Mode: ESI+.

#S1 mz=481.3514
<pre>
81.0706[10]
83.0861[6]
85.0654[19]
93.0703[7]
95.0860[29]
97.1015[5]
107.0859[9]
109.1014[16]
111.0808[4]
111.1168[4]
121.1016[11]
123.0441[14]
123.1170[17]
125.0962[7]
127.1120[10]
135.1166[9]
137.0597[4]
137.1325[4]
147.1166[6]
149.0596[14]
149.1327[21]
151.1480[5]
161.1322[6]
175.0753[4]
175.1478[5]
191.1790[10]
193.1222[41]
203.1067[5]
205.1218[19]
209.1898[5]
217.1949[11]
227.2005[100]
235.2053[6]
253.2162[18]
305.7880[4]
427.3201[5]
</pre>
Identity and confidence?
[M+H]+ of C28H48O6; a weak lead is Baulamycin A, CCC(=O)C(C)CC(C)CC(C)CCC(O)CC(O)C(CC(C)C)C(O)c1cc(O)cc(O)c1 or something close to it. Likely class: Fatty Acyls. (p = 0.52). Retention time: 6.4 min.
Peaks:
81.0706: C6H9+
83.0861: C6H11+
85.0654: C5H9O+
93.0703: C7H9+
95.0860: C7H11+
97.1015: C7H13+
107.0859: C8H11+
109.1014: C8H13+
121.1016: C9H13+
123.0441: C7H7O2+
123.1170: C9H15+
125.0962: C8H13O+
127.1120: C8H15O+
135.1166: C10H15+
147.1166: C11H15+
149.0596: C9H9O2+
149.1327: C11H17+
151.1480: C11H19+
161.1322: C12H17+
175.1478: C13H19+
191.1790: C14H23+
193.1222: C12H17O2+
203.1067: C13H15O2+
205.1218: C13H17O2+
209.1898: C14H25O+
217.1949: C16H25+
227.2005: C14H27O2+
235.2053: C16H27O+
253.2162: C16H29O2+
427.3201: C28H43O3+ (loss of 3 H2O)
Chance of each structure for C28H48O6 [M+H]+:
40% Baulamycin A, CCC(=O)C(C)CC(C)CC(C)CCC(O)CC(O)C(CC(C)C)C(O)c1cc(O)cc(O)c1
8% CCC(=O)C(C)CC(C)CC(C)CCC(O)CC(O)C(C(C)CC)C(O)c1cc(O)cc(O)c1
52% something else

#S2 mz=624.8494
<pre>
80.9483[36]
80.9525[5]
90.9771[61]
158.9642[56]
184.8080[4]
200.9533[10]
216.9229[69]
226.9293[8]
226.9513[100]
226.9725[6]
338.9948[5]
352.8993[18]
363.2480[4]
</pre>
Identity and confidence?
Reads as inorganic or metal-containing ion. (p = 0.80). Retention time: 8.9 min.

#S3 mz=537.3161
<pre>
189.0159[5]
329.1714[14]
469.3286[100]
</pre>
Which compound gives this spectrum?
Ranked ion formulas (unconfirmed): C24H51NaO9P+, score 0.64. Top candidate: [M+Na]+ of C24H51O9P. Assuming C24H51NaO9P+: fragments: 469.3286 C23H50O7P+, 329.1714 C13H30O7P+. Retention time: 7.3 min.

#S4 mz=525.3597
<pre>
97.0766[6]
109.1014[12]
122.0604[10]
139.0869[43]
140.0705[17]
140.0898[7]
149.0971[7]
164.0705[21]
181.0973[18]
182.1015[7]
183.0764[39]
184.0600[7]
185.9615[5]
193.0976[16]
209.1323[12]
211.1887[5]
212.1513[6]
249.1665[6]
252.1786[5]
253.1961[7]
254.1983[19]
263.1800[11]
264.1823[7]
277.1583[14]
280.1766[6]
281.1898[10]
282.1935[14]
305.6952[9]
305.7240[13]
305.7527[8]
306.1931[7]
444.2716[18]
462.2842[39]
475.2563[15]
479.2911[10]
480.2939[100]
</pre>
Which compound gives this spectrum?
Small ions: 149.0971 C10H13O+, 139.0869 C7H11N2O+, 122.0604 C7H8NO+, 109.1014 C8H13+, 97.0766 C5H9N2+. Retention time: 7.2 min.

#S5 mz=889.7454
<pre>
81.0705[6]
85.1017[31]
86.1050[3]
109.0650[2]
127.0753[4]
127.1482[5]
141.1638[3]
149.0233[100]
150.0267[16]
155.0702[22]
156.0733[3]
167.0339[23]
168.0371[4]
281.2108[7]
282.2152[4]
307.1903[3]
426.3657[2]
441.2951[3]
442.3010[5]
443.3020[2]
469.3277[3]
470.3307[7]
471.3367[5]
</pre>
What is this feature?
Small ions: 127.1482 C9H19+, 85.1017 C6H13+, 81.0705 C6H9+. Retention time: 7.3 min.

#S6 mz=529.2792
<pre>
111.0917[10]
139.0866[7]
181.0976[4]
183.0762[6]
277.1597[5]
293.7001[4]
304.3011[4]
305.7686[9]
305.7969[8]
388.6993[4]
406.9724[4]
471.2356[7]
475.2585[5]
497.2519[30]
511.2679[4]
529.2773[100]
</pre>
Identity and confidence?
Tentative composition C28H42NaO8+. Another ion of the same compound would help confirm this. Retention time: 6.5 min.

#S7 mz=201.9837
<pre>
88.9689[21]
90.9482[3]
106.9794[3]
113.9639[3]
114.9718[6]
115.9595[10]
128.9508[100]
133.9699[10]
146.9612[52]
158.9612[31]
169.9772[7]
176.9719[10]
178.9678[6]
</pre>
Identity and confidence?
Reads as inorganic or metal-containing ion. (p = 0.80). Retention time: 9.1 min.

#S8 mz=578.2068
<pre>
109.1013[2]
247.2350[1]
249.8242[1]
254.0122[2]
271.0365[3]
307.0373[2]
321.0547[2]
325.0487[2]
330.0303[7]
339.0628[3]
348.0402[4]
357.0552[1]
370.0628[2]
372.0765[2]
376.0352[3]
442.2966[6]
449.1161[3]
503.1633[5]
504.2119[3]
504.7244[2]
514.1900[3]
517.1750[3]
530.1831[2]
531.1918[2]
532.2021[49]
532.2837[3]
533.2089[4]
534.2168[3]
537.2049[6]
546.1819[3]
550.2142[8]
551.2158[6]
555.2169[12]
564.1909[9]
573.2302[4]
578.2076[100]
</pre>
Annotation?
Losses from the precursor: CO to 550.2142, CH2O2 to 532.2021. Retention time: 8.9 min.

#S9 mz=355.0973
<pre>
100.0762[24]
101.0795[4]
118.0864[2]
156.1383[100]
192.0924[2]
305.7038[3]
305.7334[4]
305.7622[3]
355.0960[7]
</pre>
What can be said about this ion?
Ranked ion formulas (unconfirmed): C17H21Cl2N2O2+, score 0.32; C11H19N2O11+, score 0.08. Small ions: 100.0762 C5H10NO+. Retention time: 7.1 min.

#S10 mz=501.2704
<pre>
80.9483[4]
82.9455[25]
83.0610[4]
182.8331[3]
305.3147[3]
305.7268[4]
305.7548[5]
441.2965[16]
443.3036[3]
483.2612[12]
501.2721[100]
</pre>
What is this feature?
Tentative composition C29H38N2NaO4+. Another ion of the same compound would help confirm this. Retention time: 8.8 min.

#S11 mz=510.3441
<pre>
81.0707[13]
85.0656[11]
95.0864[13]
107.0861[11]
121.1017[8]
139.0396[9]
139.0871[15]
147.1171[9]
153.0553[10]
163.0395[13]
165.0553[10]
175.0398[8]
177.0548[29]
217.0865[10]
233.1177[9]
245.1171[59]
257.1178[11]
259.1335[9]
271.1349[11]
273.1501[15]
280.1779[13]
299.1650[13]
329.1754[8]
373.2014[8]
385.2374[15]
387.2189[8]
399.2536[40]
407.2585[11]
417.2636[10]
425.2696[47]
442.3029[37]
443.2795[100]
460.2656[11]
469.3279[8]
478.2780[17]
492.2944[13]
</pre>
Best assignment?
Small ions: 153.0553 C8H9O3+, 147.1171 C11H15+, 139.0871 C7H11N2O+, 139.0396 C7H7O3+, 121.1017 C9H13+, 107.0861 C8H11+, 95.0864 C7H11+, 85.0656 C5H9O+, 81.0707 C6H9+. Retention time: 6.7 min.

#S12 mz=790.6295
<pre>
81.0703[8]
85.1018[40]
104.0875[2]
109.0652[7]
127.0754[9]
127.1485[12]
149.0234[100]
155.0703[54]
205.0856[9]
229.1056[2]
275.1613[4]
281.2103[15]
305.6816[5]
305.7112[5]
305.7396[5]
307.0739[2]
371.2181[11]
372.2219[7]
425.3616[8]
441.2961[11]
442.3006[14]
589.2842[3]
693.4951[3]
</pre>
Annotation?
Small ions: 127.1485 C9H19+, 127.0754 C7H11O2+, 109.0652 C7H9O+, 85.1018 C6H13+, 81.0703 C6H9+. Retention time: 7.4 min.

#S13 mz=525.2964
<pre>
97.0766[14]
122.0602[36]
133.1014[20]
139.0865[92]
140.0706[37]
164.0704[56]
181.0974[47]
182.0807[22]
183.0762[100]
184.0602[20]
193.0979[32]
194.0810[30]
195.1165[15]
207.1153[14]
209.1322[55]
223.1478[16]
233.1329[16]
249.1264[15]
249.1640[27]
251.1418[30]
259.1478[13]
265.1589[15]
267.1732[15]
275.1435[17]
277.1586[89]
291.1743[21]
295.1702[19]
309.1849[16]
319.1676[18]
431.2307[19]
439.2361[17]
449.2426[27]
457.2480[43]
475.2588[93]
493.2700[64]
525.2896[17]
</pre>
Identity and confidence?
Ion C30H41N2O6+, likely [M+H]+ of C30H40N2O6; structure open. Likely class: Prenol lipids. (p = 0.85). Retention time: 9.0 min.
Peaks:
97.0766: C5H9N2+
122.0602: C7H8NO+
133.1014: C10H13+
139.0865: C7H11N2O+
140.0706: C7H10NO2+
164.0704: C9H10NO2+
181.0974: C9H13N2O2+
182.0807: C9H12NO3+
183.0762: C8H11N2O3+
184.0602: C8H10NO4+
193.0979: C10H13N2O2+
194.0810: C10H12NO3+
195.1165: C15H15+
209.1322: C16H17+
223.1478: C17H19+
233.1329: C18H17+
249.1640: C19H21+
259.1478: C20H19+
265.1589: C19H21O+
275.1435: C20H19O+
277.1586: C20H21O+
291.1743: C21H23O+
295.1702: C20H23O2+
309.1849: C21H25O2+
431.2307: C24H33NO6+•
439.2361: C26H33NO5+•
449.2426: C27H33N2O4+ (loss of C3H8O2)
457.2480: C29H33N2O3+ (loss of CH8O3)
475.2588: C29H35N2O4+ (loss of CH6O2)
493.2700: C29H37N2O5+ (loss of CH4O)
Chance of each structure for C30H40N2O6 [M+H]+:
10% Ikarugamycin epoxide, COC(C)C1C(C)CC2C3CC4C=CC(=O)C5=C(O)C(CCCNC(=O)C=CCC4C2C2OC2C31)NC5=O
8% COC(C)C1C(C)CC2C3CC4C=CC(=O)C56CC(CCNC(=O)C=CCC4C3C3OC3C21)C(NC5=O)O6
5% COC(C)C1C(C)CC2C3CC4C=CC(=O)C5=C(O)C(CCCNC(=O)C=CCC4C3C3OC3C21)NC5=O (in silico)
77% something else

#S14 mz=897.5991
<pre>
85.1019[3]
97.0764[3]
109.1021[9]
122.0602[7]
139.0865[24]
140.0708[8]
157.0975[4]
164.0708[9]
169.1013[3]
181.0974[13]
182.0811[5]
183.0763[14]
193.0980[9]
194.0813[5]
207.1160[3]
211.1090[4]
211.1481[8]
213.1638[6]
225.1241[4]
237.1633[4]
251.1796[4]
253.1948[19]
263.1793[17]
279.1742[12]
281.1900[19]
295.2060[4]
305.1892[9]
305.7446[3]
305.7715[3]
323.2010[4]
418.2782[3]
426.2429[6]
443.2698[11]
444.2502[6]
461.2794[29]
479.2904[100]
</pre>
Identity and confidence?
Small ions: 140.0708 C7H10NO2+, 122.0602 C7H8NO+, 109.1021 C8H13+. Retention time: 8.1 min.

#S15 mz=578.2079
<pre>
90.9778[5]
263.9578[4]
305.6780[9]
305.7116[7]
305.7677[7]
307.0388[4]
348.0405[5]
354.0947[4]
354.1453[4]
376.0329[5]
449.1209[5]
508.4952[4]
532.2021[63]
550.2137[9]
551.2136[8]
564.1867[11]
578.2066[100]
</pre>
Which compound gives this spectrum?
Losses from the precursor: CO to 550.2137, CH2O2 to 532.2021. Retention time: 9.3 min.

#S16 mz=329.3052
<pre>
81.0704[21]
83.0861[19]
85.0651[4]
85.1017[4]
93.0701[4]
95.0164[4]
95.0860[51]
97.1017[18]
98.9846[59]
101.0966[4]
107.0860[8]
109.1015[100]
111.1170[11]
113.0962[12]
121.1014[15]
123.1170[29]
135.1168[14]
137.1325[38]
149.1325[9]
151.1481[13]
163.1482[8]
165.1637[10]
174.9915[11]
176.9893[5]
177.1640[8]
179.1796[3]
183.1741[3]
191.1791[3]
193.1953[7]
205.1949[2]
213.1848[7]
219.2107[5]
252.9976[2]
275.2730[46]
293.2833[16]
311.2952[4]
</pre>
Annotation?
Tentative composition C20H41O3+. (p = 0.90). Retention time: 6.8 min.
Peaks:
81.0704: C6H9+
83.0861: C6H11+
85.0651: C5H9O+
93.0701: C7H9+
95.0860: C7H11+
97.1017: C7H13+
107.0860: C8H11+
109.1015: C8H13+
111.1170: C8H15+
113.0962: C7H13O+
121.1014: C9H13+
123.1170: C9H15+
135.1168: C10H15+
137.1325: C10H17+
149.1325: C11H17+
151.1481: C11H19+
163.1482: C12H19+
165.1637: C12H21+
177.1640: C13H21+
213.1848: C13H25O2+
275.2730: C20H35+ (loss of 3 H2O)
293.2833: C20H37O+ (loss of 2 H2O)

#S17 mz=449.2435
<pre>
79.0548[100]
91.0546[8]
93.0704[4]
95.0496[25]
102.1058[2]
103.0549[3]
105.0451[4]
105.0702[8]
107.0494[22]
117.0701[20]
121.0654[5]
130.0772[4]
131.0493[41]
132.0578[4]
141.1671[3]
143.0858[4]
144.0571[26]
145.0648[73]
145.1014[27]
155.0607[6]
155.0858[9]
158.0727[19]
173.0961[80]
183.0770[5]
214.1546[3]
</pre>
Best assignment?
Ranked ion formulas (unconfirmed): C27H33N2O4+, score 0.73. Top candidate: [M+H]+ of C27H32N2O4. Assuming C27H33N2O4+: main product ions: 183.0770 C8H11N2O3+, 173.0961 C12H13O+, 155.0858 C12H11+, 155.0607 C10H7N2+, 145.1014 C11H13+, 145.0648 C10H9O+, 143.0858 C11H11+, 131.0493 C9H7O+, 121.0654 C8H9O+, 117.0701 C9H9+, 107.0494 C7H7O+, 105.0702 C8H9+, 95.0496 C6H7O+, 91.0546 C7H7+, 79.0548 C6H7+. Retention time: 6.7 min.

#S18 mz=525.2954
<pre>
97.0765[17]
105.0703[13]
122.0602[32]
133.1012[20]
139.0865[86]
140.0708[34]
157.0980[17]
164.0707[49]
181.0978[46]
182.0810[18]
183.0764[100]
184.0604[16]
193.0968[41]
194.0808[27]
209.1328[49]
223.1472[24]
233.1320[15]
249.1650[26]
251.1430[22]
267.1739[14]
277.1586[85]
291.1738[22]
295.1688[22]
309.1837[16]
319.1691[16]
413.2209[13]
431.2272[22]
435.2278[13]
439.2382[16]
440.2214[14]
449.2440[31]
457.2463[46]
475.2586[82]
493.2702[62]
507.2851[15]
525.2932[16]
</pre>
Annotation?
Ion C30H41N2O6+, likely [M+H]+ of C30H40N2O6; structure open. Likely class: Prenol lipids. (p = 0.85). Retention time: 6.8 min.
Peaks:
97.0765: C5H9N2+
105.0703: C8H9+
122.0602: C7H8NO+
133.1012: C10H13+
139.0865: C7H11N2O+
140.0708: C7H10NO2+
157.0980: C7H13N2O2+
164.0707: C9H10NO2+
181.0978: C9H13N2O2+
182.0810: C9H12NO3+
183.0764: C8H11N2O3+
184.0604: C8H10NO4+
193.0968: C10H13N2O2+
194.0808: C10H12NO3+
209.1328: C16H17+
233.1320: C18H17+
249.1650: C19H21+
251.1430: C18H19O+
267.1739: C19H23O+
277.1586: C20H21O+
291.1738: C21H23O+
295.1688: C20H23O2+
309.1837: C21H25O2+
319.1691: C22H23O2+
435.2278: C26H31N2O4+ (loss of C4H10O2)
439.2382: C29H31N2O2+ (loss of CH10O4)
440.2214: C29H30NO3+ (loss of CH11NO3)
449.2440: C27H33N2O4+ (loss of C3H8O2)
457.2463: C26H35NO6+•
475.2586: C29H35N2O4+ (loss of CH6O2)
493.2702: C29H37N2O5+ (loss of CH4O)
507.2851: C30H39N2O5+ (loss of H2O)
525.2932: C30H41N2O6+ precursor
Chance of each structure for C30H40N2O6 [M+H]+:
11% Ikarugamycin epoxide, COC(C)C1C(C)CC2C3CC4C=CC(=O)C5=C(O)C(CCCNC(=O)C=CCC4C2C2OC2C31)NC5=O
8% COC(C)C1C(C)CC2C3CC4C=CC(=O)C56CC(CCNC(=O)C=CCC4C3C3OC3C21)C(NC5=O)O6
5% COC(C)C1C(C)CC2C3CC4C=CC(=O)C5=C(O)C(CCCNC(=O)C=CCC4C3C3OC3C21)NC5=O (in silico)
76% something else

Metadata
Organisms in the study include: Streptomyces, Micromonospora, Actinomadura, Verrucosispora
Mass spectrometer: Q Exactive
Strain: PTE-065
Time: 7 days
Method: Q Exactive, C18, positive mode
Material: bacterial culture crude extract
Medium: medium A1
Extract: ethyl acetate
Study: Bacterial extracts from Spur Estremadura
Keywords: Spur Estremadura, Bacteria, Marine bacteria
